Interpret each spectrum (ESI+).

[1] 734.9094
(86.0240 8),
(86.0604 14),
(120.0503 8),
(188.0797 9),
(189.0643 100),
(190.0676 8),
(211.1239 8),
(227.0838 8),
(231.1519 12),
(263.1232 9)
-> Small ions: 86.0604 C4H8NO+, 86.0240 C3H4NO2+. No confident formula. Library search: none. Eluted at 3.9 min.

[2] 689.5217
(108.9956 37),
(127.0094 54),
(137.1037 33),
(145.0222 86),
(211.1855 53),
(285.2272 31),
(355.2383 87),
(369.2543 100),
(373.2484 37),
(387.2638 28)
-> No confident formula. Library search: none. Eluted at 7.0 min.

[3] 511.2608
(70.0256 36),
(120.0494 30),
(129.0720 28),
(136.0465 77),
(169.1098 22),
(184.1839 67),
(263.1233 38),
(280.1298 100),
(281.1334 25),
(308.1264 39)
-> No confident formula. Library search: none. Eluted at 4.0 min.

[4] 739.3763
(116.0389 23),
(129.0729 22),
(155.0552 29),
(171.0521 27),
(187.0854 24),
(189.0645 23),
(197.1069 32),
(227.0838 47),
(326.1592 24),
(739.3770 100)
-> No confident formula. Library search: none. Eluted at 2.8 min.

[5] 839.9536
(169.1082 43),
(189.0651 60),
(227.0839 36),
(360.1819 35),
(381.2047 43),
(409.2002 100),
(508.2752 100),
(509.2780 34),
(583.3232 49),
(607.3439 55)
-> Small ions: 169.1082 C7H13N4O+. No confident formula. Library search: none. Eluted at 3.9 min.

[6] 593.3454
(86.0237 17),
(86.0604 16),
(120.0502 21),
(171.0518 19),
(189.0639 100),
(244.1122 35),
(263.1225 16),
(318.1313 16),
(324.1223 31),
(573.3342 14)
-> Small ions: 86.0604 C4H8NO+, 86.0237 C3H4NO2+. No confident formula. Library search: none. Eluted at 3.9 min.

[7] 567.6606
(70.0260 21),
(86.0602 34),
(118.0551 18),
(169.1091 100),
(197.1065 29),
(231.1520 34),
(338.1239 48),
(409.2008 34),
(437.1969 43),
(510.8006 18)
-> Small ions: 86.0602 C4H8NO+. No confident formula. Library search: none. Eluted at 3.7 min.

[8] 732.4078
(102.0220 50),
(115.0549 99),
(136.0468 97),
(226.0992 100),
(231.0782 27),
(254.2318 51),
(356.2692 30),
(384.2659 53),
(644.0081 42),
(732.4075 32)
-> No confident formula. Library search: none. Eluted at 4.7 min.

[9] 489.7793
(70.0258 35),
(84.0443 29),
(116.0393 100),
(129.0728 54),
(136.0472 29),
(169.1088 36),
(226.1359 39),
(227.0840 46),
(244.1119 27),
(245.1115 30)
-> Small ions: 169.1088 C7H13N4O+, 84.0443 C4H6NO+. Often a marker: 84.0443 (glutamate or glutamine fragment); isomers are possible. No confident formula. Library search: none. Eluted at 2.9 min.

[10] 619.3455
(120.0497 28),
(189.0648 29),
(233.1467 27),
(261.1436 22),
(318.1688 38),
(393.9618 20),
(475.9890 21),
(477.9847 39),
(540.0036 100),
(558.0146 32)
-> No confident formula. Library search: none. Eluted at 3.3 min.

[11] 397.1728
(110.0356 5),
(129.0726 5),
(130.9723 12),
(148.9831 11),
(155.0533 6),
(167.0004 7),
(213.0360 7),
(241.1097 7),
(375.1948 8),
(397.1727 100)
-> Tentative composition C20H26N2NaO5+. This scan alone may not settle the call. Eluted at 4.6 min.

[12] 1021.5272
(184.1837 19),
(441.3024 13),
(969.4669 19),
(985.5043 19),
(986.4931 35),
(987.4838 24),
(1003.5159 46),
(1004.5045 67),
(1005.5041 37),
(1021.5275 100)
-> Losses from the precursor: H2O to 1003.5159, 2 H2O to 985.5043. No confident formula. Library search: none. Eluted at 4.0 min.

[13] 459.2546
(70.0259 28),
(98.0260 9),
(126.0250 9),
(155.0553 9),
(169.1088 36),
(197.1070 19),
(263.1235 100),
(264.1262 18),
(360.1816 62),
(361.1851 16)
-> Small ions: 169.1088 C7H13N4O+. No confident formula. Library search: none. Eluted at 2.9 min.

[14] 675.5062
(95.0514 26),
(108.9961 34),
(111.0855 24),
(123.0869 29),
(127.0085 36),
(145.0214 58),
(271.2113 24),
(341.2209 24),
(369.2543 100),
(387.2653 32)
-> No confident formula. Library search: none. Eluted at 6.8 min.

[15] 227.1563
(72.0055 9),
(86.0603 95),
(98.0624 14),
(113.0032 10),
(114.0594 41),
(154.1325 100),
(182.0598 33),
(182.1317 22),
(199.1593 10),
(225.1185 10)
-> No confident formula. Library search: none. Eluted at 3.3 min.

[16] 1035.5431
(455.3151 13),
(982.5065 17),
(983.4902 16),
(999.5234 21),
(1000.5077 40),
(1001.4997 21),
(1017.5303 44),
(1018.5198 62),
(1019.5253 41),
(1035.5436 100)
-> Losses from the precursor: H2O to 1017.5303. No confident formula. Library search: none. Eluted at 4.2 min.

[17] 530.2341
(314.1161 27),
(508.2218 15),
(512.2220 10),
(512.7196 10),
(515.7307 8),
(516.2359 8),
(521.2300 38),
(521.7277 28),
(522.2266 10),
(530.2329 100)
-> Losses from the precursor: H2O to 512.2220. No confident formula. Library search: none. Eluted at 4.0 min.

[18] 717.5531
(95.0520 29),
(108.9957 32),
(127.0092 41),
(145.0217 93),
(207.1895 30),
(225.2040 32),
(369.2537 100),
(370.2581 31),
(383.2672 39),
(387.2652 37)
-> No confident formula. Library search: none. Eluted at 7.3 min.

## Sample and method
Source: Micrococcus sp.
Acquired on: impact HD
Material: culture extract of skin isolate
Medium: TSB
Setting: human skin isolate
Extract: SPE HLB, 100% MeOH elution
Project: Human Skin Microbiome Isolates
